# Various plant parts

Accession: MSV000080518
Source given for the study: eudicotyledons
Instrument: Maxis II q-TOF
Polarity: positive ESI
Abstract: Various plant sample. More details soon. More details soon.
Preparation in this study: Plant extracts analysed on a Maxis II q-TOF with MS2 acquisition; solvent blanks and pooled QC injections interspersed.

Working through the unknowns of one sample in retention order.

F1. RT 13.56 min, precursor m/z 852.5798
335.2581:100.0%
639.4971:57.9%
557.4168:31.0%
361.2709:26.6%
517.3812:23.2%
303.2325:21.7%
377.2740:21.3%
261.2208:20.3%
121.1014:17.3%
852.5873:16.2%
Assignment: No confident formula. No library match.

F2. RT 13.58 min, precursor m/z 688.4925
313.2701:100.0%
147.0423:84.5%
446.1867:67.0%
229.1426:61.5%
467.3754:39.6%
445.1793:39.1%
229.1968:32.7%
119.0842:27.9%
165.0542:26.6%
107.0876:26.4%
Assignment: Tentative composition C37H70NO10+. This scan alone may not settle the call.

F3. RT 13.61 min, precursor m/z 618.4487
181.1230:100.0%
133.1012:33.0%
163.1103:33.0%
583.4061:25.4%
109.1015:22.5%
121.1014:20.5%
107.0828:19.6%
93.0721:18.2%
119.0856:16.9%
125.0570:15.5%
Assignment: Tentative composition C40H60NO4+. Another ion of the same compound would help confirm this.
